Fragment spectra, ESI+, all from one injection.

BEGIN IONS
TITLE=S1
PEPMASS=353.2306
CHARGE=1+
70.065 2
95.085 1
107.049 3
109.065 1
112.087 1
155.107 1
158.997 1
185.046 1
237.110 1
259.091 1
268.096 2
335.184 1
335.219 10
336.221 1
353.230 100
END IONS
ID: Precursor loses H2O to 335.219. Small ions: 95.085 C7H11+, 70.065 C4H8N+. Possible markers: 70.065 (proline immonium). Retention time: 2.8 min.

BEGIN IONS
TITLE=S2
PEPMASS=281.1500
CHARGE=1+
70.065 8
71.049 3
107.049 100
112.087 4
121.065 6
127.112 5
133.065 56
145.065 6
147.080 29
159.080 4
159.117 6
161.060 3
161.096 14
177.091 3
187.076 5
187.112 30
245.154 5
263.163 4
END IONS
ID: Formula candidates: C14H21N2O4+ (87% of fragment height). Small ions: 159.117 C12H15+, 70.065 C4H8N+. Retention time: 2.8 min.

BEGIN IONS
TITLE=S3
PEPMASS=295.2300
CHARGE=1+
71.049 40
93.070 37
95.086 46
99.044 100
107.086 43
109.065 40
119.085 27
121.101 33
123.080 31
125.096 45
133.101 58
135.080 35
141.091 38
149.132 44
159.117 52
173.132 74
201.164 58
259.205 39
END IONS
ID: Small ions: 95.086 C7H11+, 93.070 C7H9+, 71.049 C4H7O+. Retention time: 2.8 min.

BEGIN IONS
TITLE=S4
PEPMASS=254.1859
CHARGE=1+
70.065 66 C4H8N+ (loss of C9H16N2O2)
107.086 4 C8H11+ (loss of C5H13N3O2)
114.128 8 C7H16N+ (loss of C6H8N2O2)
121.065 7 C8H9O+ (loss of C5H15N3O)
122.073 9
125.060 5 C7H9O2+ (loss of C6H15N3)
135.080 5 C9H11O+ (loss of C4H13N3O)
159.081 5
173.096 7
201.091 15
208.181 6 C12H22N3+ (loss of CH2O2)
219.102 21
231.091 5
235.133 4
236.176 100 C13H22N3O+ (loss of H2O)
237.112 8
237.179 6
254.187 27 C13H24N3O2+ precursor
END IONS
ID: C13H24N3O2+; most likely C13H23N3O2 as [M+H]+. No structure assigned. Retention time: 2.8 min.

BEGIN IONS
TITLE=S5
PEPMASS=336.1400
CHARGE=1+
67.055 6 C5H7+
109.101 10 C8H13+
111.044 27 C6H7O2+
111.080 6 C7H11O+
135.117 9 C10H15+
145.101 7 C11H13+ (loss of C4H10NNaO6)
153.127 15 C10H17O+ (loss of C5H6NNaO5)
163.112 34 C11H15O+ (loss of C4H8NNaO5)
173.096 8 C12H13O+ (loss of C3H10NNaO5)
180.102 20 C10H14NO2+ (loss of C5H9NaO4)
181.122 44 C11H17O2+ (loss of C4H6NNaO4)
191.107 49 C12H15O2+ (loss of C3H8NNaO4)
209.117 12 C12H17O3+ (loss of C3H6NNaO3)
227.128 53 C12H19O4+ (loss of C3H4NNaO2)
283.153 100 C15H23O5+ (loss of NNaO)
301.164 49
318.132 9 C15H21NNaO5+ (loss of H2O)
336.141 64 C15H23NNaO6+ precursor
END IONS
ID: Best ion formula, uncertain: C15H23NNaO6+. This ion alone may not settle the call. Retention time: 2.8 min.

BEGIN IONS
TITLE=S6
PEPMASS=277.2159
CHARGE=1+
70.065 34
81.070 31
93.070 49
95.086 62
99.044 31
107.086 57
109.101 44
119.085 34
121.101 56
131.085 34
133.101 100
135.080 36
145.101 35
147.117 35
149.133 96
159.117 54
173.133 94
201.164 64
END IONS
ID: Small ions: 173.133 C13H17+, 159.117 C12H15+, 149.133 C11H17+, 147.117 C11H15+, 145.101 C11H13+, 131.085 C10H11+, 119.085 C9H11+, 109.101 C8H13+, 107.086 C8H11+, 95.086 C7H11+, 93.070 C7H9+, 81.070 C6H9+, 70.065 C4H8N+. Possible markers: 70.065 (proline immonium). Retention time: 2.8 min.

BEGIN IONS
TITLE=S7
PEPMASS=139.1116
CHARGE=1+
55.018 6 C3H3O+ (loss of C6H12)
55.055 21 C4H7+ (loss of C5H8O)
56.965 97
67.055 17 C5H7+ (loss of C4H8O)
69.070 60 C5H9+ (loss of C4H6O)
79.054 20 C6H7+ (loss of C3H8O)
81.070 43 C6H9+ (loss of C3H6O)
83.049 20 C5H7O+ (loss of C4H8)
93.070 55 C7H9+ (loss of C2H6O)
95.049 5 C6H7O+ (loss of C3H8)
95.086 55 C7H11+ (loss of C2H4O)
97.065 26 C6H9O+ (loss of C3H6)
97.101 11 C7H13+ (loss of C2H2O)
97.991 6
111.044 6
111.117 6 C8H15+ (loss of CO)
121.101 51
139.112 100 C9H15O+ precursor
END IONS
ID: The ion is C9H15O+. Retention time: 2.8 min.

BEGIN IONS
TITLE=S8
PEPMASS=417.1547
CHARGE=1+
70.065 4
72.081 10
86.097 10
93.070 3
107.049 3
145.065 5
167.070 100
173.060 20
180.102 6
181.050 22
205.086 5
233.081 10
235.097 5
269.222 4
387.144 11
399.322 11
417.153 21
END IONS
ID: Formula candidates: C23H21N4O4+ (88% of fragment height). Precursor loses CH2O to 387.144. Small ions: 86.097 C5H12N+, 72.081 C4H10N+. Retention time: 2.8 min.

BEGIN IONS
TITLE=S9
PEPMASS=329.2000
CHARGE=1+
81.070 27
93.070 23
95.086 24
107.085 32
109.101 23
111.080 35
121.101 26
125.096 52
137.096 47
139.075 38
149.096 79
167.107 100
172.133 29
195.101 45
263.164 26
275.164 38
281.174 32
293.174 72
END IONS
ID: Small ions: 109.101 C8H13+, 107.085 C8H11+, 95.086 C7H11+, 93.070 C7H9+, 81.070 C6H9+. Retention time: 2.8 min.

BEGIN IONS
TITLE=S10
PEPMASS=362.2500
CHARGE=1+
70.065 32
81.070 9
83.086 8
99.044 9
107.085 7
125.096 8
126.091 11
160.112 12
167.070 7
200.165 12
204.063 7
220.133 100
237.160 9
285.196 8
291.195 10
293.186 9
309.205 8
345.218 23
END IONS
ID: Small ions: 160.112 C11H14N+, 107.085 C8H11+, 83.086 C6H11+, 81.070 C6H9+, 70.065 C4H8N+. Possible markers: 70.065 (proline immonium). Retention time: 2.9 min.

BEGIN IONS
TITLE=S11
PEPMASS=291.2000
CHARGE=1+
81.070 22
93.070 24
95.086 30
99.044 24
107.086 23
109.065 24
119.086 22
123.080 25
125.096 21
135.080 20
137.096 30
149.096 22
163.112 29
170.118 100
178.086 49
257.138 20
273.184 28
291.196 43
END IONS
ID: Small ions: 81.070 C6H9+. Retention time: 2.9 min.

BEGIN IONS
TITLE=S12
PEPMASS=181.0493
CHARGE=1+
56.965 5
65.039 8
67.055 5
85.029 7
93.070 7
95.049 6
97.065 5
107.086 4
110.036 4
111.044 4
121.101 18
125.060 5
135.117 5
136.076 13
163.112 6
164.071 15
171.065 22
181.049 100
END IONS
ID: The ion is C9H9O4+. Retention time: 2.9 min.

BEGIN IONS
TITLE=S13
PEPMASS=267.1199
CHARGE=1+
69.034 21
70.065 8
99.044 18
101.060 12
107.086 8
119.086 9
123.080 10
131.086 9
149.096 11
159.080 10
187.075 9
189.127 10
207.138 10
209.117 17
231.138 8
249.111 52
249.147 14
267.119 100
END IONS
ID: Small ions: 131.086 C10H11+, 107.086 C8H11+, 70.065 C4H8N+, 69.034 C4H5O+. Possible markers: 70.065 (proline immonium). Retention time: 2.9 min.

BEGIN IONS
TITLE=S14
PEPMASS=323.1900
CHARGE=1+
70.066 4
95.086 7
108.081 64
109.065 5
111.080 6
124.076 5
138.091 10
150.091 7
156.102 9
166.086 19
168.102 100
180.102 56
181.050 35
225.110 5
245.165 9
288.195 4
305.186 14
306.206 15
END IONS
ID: Small ions: 108.081 C7H10N+, 95.086 C7H11+. Retention time: 2.9 min.

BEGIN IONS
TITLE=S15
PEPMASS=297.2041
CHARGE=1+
71.049 6 C4H7O+
93.070 5 C7H9+
105.070 8 C8H9+ (loss of C9H20O4)
107.049 50 C7H7O+ (loss of C10H22O3)
133.065 100 C9H9O+ (loss of C8H20O3)
133.101 12
134.068 5
157.101 5 C12H13+ (loss of C5H16O4)
173.132 5
175.112 15
177.091 6
191.107 8
193.122 15 C12H17O2+ (loss of C5H12O2)
201.127 6 C14H17O+ (loss of C3H12O3)
201.164 6 C15H21+ (loss of C2H8O4)
243.174 6 C17H23O+ (loss of 3 H2O)
261.185 15 C17H25O2+ (loss of 2 H2O)
279.194 6 C17H27O3+ (loss of H2O)
END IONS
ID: Best ion formula, uncertain: C17H29O4+. Retention time: 2.9 min.

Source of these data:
Sample origin: Homo sapiens
Mass spectrometer: Q Exactive
Sample metadata: material: feces; clinical group: healthy; method: C18 positive ESI, Q Exactive; extract: ethanol-water (9:1)
Study: Amerindians UrbanizationGradient
